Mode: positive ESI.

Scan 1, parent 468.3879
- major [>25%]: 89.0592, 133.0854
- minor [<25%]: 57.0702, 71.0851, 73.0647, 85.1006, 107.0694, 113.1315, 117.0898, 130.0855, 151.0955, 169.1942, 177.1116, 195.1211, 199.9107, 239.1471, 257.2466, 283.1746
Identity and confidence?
Ion C24H54NO7+, likely [M+NH4]+ of C24H50O7; structure open. Likely class: Organooxygen compounds. Confidence 0.81. tR 10.2 min.
Candidates for C24H50O7 [M+NH4]+, with the chance of each: Hexaethylene glycol monododecyl ether, CCCCCCCCCCCCOCCOCCOCCOCCOCCOCCO, p=0.38; CCCCCCCCCCC(C)OCCOCCOCCOCCOCCOCCO (in silico), p=0.05; something else, p=0.57
Fragment ions: 57.0702: C4H9+; 71.0851: C5H11+; 73.0647: C4H9O+; 85.1006: C6H13+; 107.0694: C4H11O3+; 113.1315: C8H17+; 117.0898: C6H13O2+; 151.0955: C6H15O4+; 195.1211: C8H19O5+; 239.1471: C10H23O6+; 257.2466: C16H33O2+; 283.1746: C12H27O7+

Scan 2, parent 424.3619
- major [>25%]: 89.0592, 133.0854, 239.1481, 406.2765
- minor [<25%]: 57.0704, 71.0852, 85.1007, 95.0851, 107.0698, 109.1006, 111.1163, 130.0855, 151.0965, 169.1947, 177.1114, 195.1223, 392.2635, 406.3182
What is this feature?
Likely Laureth-5, CCCCCCCCCCCCOCCOCCOCCOCCOCCO or a close isomer (C22H46O6, [M+NH4]+). Likely class: Organooxygen compounds. Confidence 0.78. tR 10.2 min.
Candidates for C22H46O6 [M+NH4]+, with the chance of each: Laureth-5, CCCCCCCCCCCCOCCOCCOCCOCCOCCO, p=0.78; something else, p=0.22
Fragment ions: 57.0704: C4H9+; 71.0852: C5H11+; 85.1007: C6H13+; 95.0851: C7H11+; 107.0698: C4H11O3+; 109.1006: C8H13+; 111.1163: C8H15+; 151.0965: C6H15O4+; 169.1947: C12H25+; 195.1223: C8H19O5+; 239.1481: C10H23O6+

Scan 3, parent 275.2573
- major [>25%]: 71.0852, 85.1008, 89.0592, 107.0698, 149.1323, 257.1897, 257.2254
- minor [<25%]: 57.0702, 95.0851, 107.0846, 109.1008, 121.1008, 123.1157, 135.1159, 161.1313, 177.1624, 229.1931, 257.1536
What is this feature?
Tentatively 2-(2-dodecoxyethoxy)ethanol, CCCCCCCCCCCCOCCOCCO or a related isomer (C16H34O3, [M+H]+). Confidence 0.59. tR 10.2 min.
Candidates for C16H34O3 [M+H]+, with the chance of each: 2-(2-dodecoxyethoxy)ethanol, CCCCCCCCCCCCOCCOCCO, p=0.59; something else, p=0.41
Fragment ions: 57.0702: C4H9+; 71.0852: C5H11+; 85.1008: C6H13+; 95.0851: C7H11+; 107.0698: C4H11O3+; 107.0846: C8H11+; 109.1008: C8H13+; 121.1008: C9H13+; 123.1157: C9H15+; 135.1159: C10H15+; 149.1323: C11H17+; 177.1624: C13H21+ (loss of C3H14O3)

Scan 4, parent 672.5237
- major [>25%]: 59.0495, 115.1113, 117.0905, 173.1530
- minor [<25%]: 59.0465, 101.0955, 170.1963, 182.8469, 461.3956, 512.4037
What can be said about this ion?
Ion C34H74NO11+, likely [M+NH4]+ of C34H70O11; structure open. Confidence 0.83. tR 10.3 min.
Candidates for C34H70O11 [M+NH4]+, with the chance of each: CCCCOC(C)COC(C)COC(C)COC(C)COC(C)COC(C)COC(C)COC(C)COC(C)COC(C)CO, p=0.23; CCCCOCC(C)OCC(C)OCC(C)OCC(C)OCC(C)OCC(C)OCC(C)OCC(C)OCC(C)OCC(C)O (in silico), p=0.15; something else, p=0.62
Fragment ions: 59.0495: C3H7O+; 101.0955: C6H13O+; 115.1113: C7H15O+; 117.0905: C6H13O2+; 173.1530: C10H21O2+

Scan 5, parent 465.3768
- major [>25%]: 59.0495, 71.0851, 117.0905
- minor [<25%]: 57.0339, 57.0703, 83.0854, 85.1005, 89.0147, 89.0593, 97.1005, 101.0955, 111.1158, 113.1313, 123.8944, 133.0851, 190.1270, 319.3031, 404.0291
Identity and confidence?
Ion C25H53O7+, likely [M+H]+ of C25H52O7; structure open. Likely class: Organooxygen compounds. Confidence 0.86. tR 10.3 min.
Fragment ions: 57.0339: C3H5O+; 57.0703: C4H9+; 59.0495: C3H7O+; 71.0851: C5H11+; 83.0854: C6H11+; 85.1005: C6H13+; 97.1005: C7H13+; 101.0955: C6H13O+; 111.1158: C8H15+; 113.1313: C8H17+; 117.0905: C6H13O2+

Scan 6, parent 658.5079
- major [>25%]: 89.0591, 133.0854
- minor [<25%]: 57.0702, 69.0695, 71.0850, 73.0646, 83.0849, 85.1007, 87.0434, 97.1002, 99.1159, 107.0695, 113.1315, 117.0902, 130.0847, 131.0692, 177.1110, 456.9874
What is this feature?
Tentatively C13-Alcohol-10-ethoxylate, CCCCCCCCCCCCCOCCOCCOCCOCCOCCOCCOCCOCCOCCOCCO or a related isomer (C33H68O11, [M+NH4]+). Confidence 0.52. tR 10.4 min.
Candidates for C33H68O11 [M+NH4]+, with the chance of each: C13-Alcohol-10-ethoxylate, CCCCCCCCCCCCCOCCOCCOCCOCCOCCOCCOCCOCCOCCOCCO, p=0.21; CC(C)CCCCCCCCCCOCCOCCOCCOCCOCCOCCOCCOCCOCCOCCO, p=0.04; something else, p=0.75
Fragment ions: 57.0702: C4H9+; 71.0850: C5H11+; 85.1007: C6H13+; 87.0434: C4H7O2+; 89.0591: C4H9O2+; 107.0695: C4H11O3+; 117.0902: C6H13O2+; 133.0854: C6H13O3+; 177.1110: C8H17O4+

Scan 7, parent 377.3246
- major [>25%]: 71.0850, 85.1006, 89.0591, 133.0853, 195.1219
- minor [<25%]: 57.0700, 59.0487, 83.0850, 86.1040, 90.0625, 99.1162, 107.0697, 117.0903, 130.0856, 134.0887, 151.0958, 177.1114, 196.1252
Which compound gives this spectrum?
Tentatively 2-[2-[2-(2-tridecoxyethoxy)ethoxy]ethoxy]ethanol, CCCCCCCCCCCCCOCCOCCOCCOCCO or a related isomer (C21H44O5, [M+H]+). Likely class: Organooxygen compounds. Confidence 0.57. tR 10.4 min.
Candidates for C21H44O5 [M+H]+, with the chance of each: 2-[2-[2-(2-tridecoxyethoxy)ethoxy]ethoxy]ethanol, CCCCCCCCCCCCCOCCOCCOCCOCCO, p=0.57; something else, p=0.43
Fragment ions: 57.0700: C4H9+; 59.0487: C3H7O+; 71.0850: C5H11+; 85.1006: C6H13+; 107.0697: C4H11O3+; 117.0903: C6H13O2+; 151.0958: C6H15O4+; 195.1219: C8H19O5+

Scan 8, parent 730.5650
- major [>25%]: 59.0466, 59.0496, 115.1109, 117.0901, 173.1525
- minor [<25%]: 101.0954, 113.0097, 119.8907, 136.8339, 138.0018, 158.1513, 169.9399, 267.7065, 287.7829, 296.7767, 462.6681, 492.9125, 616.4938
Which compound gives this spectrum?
Ion C37H80NO12+, likely [M+NH4]+ of C37H76O12; structure open. Likely class: Organooxygen compounds. Confidence 0.81. tR 10.5 min.
Candidates for C37H76O12 [M+NH4]+, with the chance of each: CCCCOCC(C)OCC(C)OCC(C)OCC(C)OCC(C)OCC(C)OCC(C)OCC(C)OCC(C)OCC(C)OCC(C)O, p=0.34; CCCCOC(C)COC(C)COC(C)COC(C)COC(C)COC(C)COC(C)COC(C)COC(C)COC(C)COC(C)CO, p=0.23; CCCCOCCCOCCCOCCCOCCCOCCCOCCCOCCCOCCCOCCCOCCCOCCCO, p=0.04; something else, p=0.39
Fragment ions: 59.0496: C3H7O+; 101.0954: C6H13O+; 115.1109: C7H15O+; 117.0901: C6H13O2+; 173.1525: C10H21O2+

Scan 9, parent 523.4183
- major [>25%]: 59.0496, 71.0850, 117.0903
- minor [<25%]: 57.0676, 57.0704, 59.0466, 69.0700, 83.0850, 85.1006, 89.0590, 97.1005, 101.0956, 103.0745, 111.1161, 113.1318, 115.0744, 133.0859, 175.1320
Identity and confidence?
Best ion formula, uncertain: C28H59O8+. Confidence 0.62. tR 10.5 min.
Fragment ions: 57.0704: C4H9+; 59.0496: C3H7O+; 69.0700: C5H9+; 71.0850: C5H11+; 83.0850: C6H11+; 97.1005: C7H13+; 101.0956: C6H13O+; 103.0745: C5H11O2+; 111.1161: C8H15+; 113.1318: C8H17+; 117.0903: C6H13O2+

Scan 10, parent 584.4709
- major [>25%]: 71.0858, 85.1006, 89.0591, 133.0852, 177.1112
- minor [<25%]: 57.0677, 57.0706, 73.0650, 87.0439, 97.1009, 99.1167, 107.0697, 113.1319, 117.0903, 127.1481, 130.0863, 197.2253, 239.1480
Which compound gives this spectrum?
Tentatively CCCCCCCCCCCCCCOCCOCCOCCOCCOCCOCCOCCOCCO or a related isomer (C30H62O9, [M+NH4]+). Likely class: Organooxygen compounds. Confidence 0.55. tR 10.5 min.
Candidates for C30H62O9 [M+NH4]+, with the chance of each: CCCCCCCCCCCCCCOCCOCCOCCOCCOCCOCCOCCOCCO, p=0.55; something else, p=0.45
Fragment ions: 57.0706: C4H9+; 71.0858: C5H11+; 73.0650: C4H9O+; 85.1006: C6H13+; 87.0439: C4H7O2+; 89.0591: C4H9O2+; 97.1009: C7H13+; 99.1167: C7H15+; 107.0697: C4H11O3+; 113.1319: C8H17+; 117.0903: C6H13O2+; 133.0852: C6H13O3+; 177.1112: C8H17O4+; 197.2253: C14H29+

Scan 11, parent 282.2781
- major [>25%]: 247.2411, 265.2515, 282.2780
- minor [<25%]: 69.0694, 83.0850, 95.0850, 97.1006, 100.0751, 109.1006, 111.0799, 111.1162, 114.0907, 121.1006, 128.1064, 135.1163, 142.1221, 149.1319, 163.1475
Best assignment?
A weak lead: FA 18:1 amide, C18H35NO, [M+H]+. Confidence 0.51. tR 10.6 min.
Fragment ions: 69.0694: C5H9+; 83.0850: C6H11+; 95.0850: C7H11+; 97.1006: C7H13+; 100.0751: C5H10NO+; 109.1006: C8H13+; 111.0799: C7H11O+; 111.1162: C8H15+; 114.0907: C6H12NO+; 121.1006: C9H13+; 128.1064: C7H14NO+; 135.1163: C10H15+; 142.1221: C8H16NO+; 149.1319: C11H17+; 247.2411: C18H31+ (loss of H2O + NH3); 265.2515: C18H33O+ (loss of NH3); 282.2780: C18H36NO+ precursor

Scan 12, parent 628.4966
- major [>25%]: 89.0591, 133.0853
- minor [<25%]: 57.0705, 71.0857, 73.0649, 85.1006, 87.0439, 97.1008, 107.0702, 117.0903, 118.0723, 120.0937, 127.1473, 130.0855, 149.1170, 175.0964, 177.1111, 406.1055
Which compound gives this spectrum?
Ion C32H70NO10+, likely [M+NH4]+ of C32H66O10; structure open. Likely class: Organooxygen compounds. Confidence 0.95. tR 10.6 min.
Candidates for C32H66O10 [M+NH4]+, with the chance of each: CCCCCCCCCCCCCCOCCOCCOCCOCCOCCOCCOCCOCCOCCO, p=0.30; something else, p=0.70
Fragment ions: 57.0705: C4H9+; 71.0857: C5H11+; 73.0649: C4H9O+; 85.1006: C6H13+; 87.0439: C4H7O2+; 89.0591: C4H9O2+; 97.1008: C7H13+; 107.0702: C4H11O3+; 117.0903: C6H13O2+; 127.1473: C9H19+; 133.0853: C6H13O3+; 149.1170: C7H17O3+; 177.1111: C8H17O4+

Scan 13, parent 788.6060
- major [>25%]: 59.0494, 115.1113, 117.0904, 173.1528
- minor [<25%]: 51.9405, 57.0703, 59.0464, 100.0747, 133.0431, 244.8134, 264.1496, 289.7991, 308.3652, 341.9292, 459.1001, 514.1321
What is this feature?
Ion C40H86NO13+, likely [M+NH4]+ of C40H82O13; structure open. Likely class: Organooxygen compounds. Confidence 0.80. tR 10.6 min.
Candidates for C40H82O13 [M+NH4]+, with the chance of each: CCCCOCC(C)OCC(C)OCC(C)OCC(C)OCC(C)OCC(C)OCC(C)OCC(C)OCC(C)OCC(C)OCC(C)OCC(C)O, p=0.34; CCCCOC(C)COC(C)COC(C)COC(C)COC(C)COC(C)COC(C)COC(C)COC(C)COC(C)COC(C)COC(C)CO, p=0.30; something else, p=0.36
Fragment ions: 57.0703: C4H9+; 59.0494: C3H7O+; 115.1113: C7H15O+; 117.0904: C6H13O2+; 173.1528: C10H21O2+

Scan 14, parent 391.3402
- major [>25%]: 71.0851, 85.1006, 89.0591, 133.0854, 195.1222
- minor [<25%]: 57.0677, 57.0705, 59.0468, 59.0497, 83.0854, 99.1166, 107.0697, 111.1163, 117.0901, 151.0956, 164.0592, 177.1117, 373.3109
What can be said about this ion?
Tentatively 2-[2-[2-(2-tetradecoxyethoxy)ethoxy]ethoxy]ethanol, CCCCCCCCCCCCCCOCCOCCOCCOCCO or a related isomer (C22H46O5, [M+H]+). Confidence 0.62. tR 10.7 min.
Candidates for C22H46O5 [M+H]+, with the chance of each: 2-[2-[2-(2-tetradecoxyethoxy)ethoxy]ethoxy]ethanol, CCCCCCCCCCCCCCOCCOCCOCCOCCO, p=0.62; something else, p=0.38
Fragment ions: 57.0705: C4H9+; 59.0497: C3H7O+; 71.0851: C5H11+; 83.0854: C6H11+; 85.1006: C6H13+; 99.1166: C7H15+; 107.0697: C4H11O3+; 111.1163: C8H15+; 117.0901: C6H13O2+; 151.0956: C6H15O4+; 195.1222: C8H19O5+

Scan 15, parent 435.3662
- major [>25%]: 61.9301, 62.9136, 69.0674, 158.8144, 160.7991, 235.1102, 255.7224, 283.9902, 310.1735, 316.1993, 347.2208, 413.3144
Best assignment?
Ion formula C24H51O6+; adduct and structure open. A better scan would help confirm this. tR 10.7 min.

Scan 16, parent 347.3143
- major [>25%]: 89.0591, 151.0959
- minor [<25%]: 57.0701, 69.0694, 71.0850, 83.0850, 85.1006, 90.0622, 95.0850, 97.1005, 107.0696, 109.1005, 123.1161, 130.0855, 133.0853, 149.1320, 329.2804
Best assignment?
Likely 2-[2-(2-tetradecoxyethoxy)ethoxy]ethanol, CCCCCCCCCCCCCCOCCOCCOCCO or a close isomer (C20H42O4, [M+H]+). Confidence 0.70. tR 10.7 min.
Candidates for C20H42O4 [M+H]+, with the chance of each: 2-[2-(2-tetradecoxyethoxy)ethoxy]ethanol, CCCCCCCCCCCCCCOCCOCCOCCO, p=0.70; something else, p=0.30
Fragment ions: 57.0701: C4H9+; 71.0850: C5H11+; 85.1006: C6H13+; 107.0696: C4H11O3+; 151.0959: C6H15O4+

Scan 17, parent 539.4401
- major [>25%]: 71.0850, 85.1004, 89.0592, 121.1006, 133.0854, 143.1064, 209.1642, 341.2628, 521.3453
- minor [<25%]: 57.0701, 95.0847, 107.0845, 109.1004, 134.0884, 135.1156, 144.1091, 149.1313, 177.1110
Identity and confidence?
By mass alone: 143.1064 C8H15O2+, 133.0854 C6H13O3+, 121.1006 C9H13+, 109.1004 C8H13+, 95.0847 C7H11+, 89.0592 C4H9O2+, 85.1004 C6H13+, 71.0850 C5H11+. Often a marker: 133.0854 (polyethylene glycol unit), 89.0592 (polyethylene glycol unit); isomers are possible. Formula: undetermined. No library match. tR 10.8 min.

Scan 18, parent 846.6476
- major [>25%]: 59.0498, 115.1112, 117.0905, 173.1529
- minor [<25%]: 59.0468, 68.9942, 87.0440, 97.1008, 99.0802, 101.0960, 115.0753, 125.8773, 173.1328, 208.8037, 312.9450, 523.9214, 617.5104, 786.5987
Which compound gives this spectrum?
Ion C43H92NO14+, likely [M+NH4]+ of C43H88O14; structure open. Confidence 0.79. tR 10.8 min.
Candidates for C43H88O14 [M+NH4]+, with the chance of each: CCCCOCC(C)OCC(C)OCC(C)OCC(C)OCC(C)OCC(C)OCC(C)OCC(C)OCC(C)OCC(C)OCC(C)OCC(C)OCC(C)O (in silico), p=0.17; CCCCOC(C)COC(C)COC(C)COC(C)COC(C)COC(C)COC(C)COC(C)COC(C)COC(C)COC(C)COC(C)COC(C)CO, p=0.09; something else, p=0.74
Fragment ions: 59.0498: C3H7O+; 87.0440: C4H7O2+; 97.1008: C7H13+; 99.0802: C6H11O+; 101.0960: C6H13O+; 115.0753: C6H11O2+; 115.1112: C7H15O+; 117.0905: C6H13O2+; 173.1529: C10H21O2+

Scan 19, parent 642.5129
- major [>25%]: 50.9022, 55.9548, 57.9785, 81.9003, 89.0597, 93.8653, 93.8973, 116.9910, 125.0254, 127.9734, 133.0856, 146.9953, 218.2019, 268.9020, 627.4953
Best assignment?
Best ion formula, uncertain: C33H72NO10+. tR 10.9 min.

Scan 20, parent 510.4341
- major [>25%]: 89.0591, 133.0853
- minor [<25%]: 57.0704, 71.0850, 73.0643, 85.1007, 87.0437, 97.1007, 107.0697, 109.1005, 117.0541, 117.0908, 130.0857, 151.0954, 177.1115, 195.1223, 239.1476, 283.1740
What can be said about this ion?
Tentatively CCCCCCCCCCCCCCCOCCOCCOCCOCCOCCOCCO or a related isomer (C27H56O7, [M+NH4]+). Likely class: Organooxygen compounds. Confidence 0.62. tR 10.9 min.
Candidates for C27H56O7 [M+NH4]+, with the chance of each: CCCCCCCCCCCCCCCOCCOCCOCCOCCOCCOCCO, p=0.62; something else, p=0.38
Fragment ions: 57.0704: C4H9+; 71.0850: C5H11+; 73.0643: C4H9O+; 85.1007: C6H13+; 97.1007: C7H13+; 107.0697: C4H11O3+; 109.1005: C8H13+; 117.0908: C6H13O2+; 151.0954: C6H15O4+; 195.1223: C8H19O5+; 239.1476: C10H23O6+; 283.1740: C12H27O7+

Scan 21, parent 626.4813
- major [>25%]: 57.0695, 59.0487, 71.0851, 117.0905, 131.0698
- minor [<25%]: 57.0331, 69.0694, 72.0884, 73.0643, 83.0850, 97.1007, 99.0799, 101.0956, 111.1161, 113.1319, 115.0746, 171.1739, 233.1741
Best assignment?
Ion C32H68NO10+, likely [M+NH4]+ of C32H64O10; structure open. Confidence 0.75. tR 11.0 min.
Fragment ions: 57.0695: C4H9+; 59.0487: C3H7O+; 71.0851: C5H11+; 73.0643: C4H9O+; 83.0850: C6H11+; 97.1007: C7H13+; 101.0956: C6H13O+; 111.1161: C8H15+; 113.1319: C8H17+; 117.0905: C6H13O2+; 131.0698: C6H11O3+

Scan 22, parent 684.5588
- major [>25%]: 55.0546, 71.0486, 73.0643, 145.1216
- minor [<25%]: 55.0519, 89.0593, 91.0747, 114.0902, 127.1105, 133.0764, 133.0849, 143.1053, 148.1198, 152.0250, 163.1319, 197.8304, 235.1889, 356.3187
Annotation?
Best ion formula, uncertain: C36H78NO10+. Likely class: Organooxygen compounds. Confidence 0.64. tR 11.0 min.
Candidates for C36H74O10 [M+NH4]+, with the chance of each: OCCCCOCCCCOCCCCOCCCCOCCCCOCCCCOCCCCOCCCCOCCCCO, p=0.26; something else, p=0.74
Fragment ions: 55.0546: C4H7+; 71.0486: C4H7O+; 73.0643: C4H9O+; 91.0747: C4H11O2+; 127.1105: C8H15O+; 143.1053: C8H15O2+; 145.1216: C8H17O2+; 163.1319: C8H19O3+; 235.1889: C12H27O4+

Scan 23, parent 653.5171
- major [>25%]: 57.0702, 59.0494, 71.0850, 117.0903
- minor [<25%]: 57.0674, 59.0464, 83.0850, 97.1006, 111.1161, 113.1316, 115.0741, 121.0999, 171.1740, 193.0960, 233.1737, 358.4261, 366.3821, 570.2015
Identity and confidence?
Ion C35H73O10+, likely [M+H]+ of C35H72O10; structure open. Likely class: Organooxygen compounds. Confidence 0.83. tR 11.1 min.
Candidates for C35H72O10 [M+H]+, with the chance of each: CCCCCCCCOCC(C)OCC(C)OCC(C)OCC(C)OCC(C)OCC(C)OCC(C)OCC(C)OCC(C)O (in silico), p=0.16; CCCCCCCCCCCCOCCOCCOCCOCCOC(C)COC(C)COC(C)COC(C)COC(C)CO, p=0.04; CC(C)COCC(C)OCC(C)OCC(C)OCC(C)OCC(C)OCC(C)OCC(C)OCC(C)OCC(C)OCC(C)C, p=0.03; something else, p=0.77
Fragment ions: 57.0702: C4H9+; 59.0494: C3H7O+; 71.0850: C5H11+; 83.0850: C6H11+; 97.1006: C7H13+; 111.1161: C8H15+; 113.1316: C8H17+; 115.0741: C6H11O2+; 117.0903: C6H13O2+; 121.0999: C9H13+; 171.1740: C11H23O+; 233.1737: C12H25O4+

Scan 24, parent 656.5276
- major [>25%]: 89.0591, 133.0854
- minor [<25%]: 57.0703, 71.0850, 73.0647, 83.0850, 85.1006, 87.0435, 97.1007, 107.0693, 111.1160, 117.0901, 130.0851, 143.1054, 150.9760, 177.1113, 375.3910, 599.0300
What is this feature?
Tentatively CCCCCCCCCCCCCCCCOCCOCCOCCOCCOCCOCCOCCOCCOCCO or a related isomer (C34H70O10, [M+NH4]+). Likely class: Organooxygen compounds. Confidence 0.69. tR 11.1 min.
Candidates for C34H70O10 [M+NH4]+, with the chance of each: CCCCCCCCCCCCCCCCOCCOCCOCCOCCOCCOCCOCCOCCOCCO, p=0.69; something else, p=0.31
Fragment ions: 57.0703: C4H9+; 71.0850: C5H11+; 73.0647: C4H9O+; 83.0850: C6H11+; 85.1006: C6H13+; 87.0435: C4H7O2+; 97.1007: C7H13+; 107.0693: C4H11O3+; 111.1160: C8H15+; 117.0901: C6H13O2+; 143.1054: C8H15O2+

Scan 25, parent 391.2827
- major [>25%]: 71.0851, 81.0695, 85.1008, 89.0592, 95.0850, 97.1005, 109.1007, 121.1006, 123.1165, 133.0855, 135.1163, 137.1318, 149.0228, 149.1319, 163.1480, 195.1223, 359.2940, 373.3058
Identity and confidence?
Ion C24H39O4+, likely [M+H]+ of C24H38O4; structure open. Confidence 0.88. tR 11.2 min.
Fragment ions: 71.0851: C5H11+; 81.0695: C6H9+; 85.1008: C6H13+; 95.0850: C7H11+; 97.1005: C7H13+; 109.1007: C8H13+; 121.1006: C9H13+; 123.1165: C9H15+; 135.1163: C10H15+; 137.1318: C10H17+; 149.0228: C8H5O3+; 149.1319: C11H17+; 163.1480: C12H19+

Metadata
Source given for the study: environmental samples
MS platform: LTQ Orbitrap Elite
Material: sea spray aerosol on filter
Study: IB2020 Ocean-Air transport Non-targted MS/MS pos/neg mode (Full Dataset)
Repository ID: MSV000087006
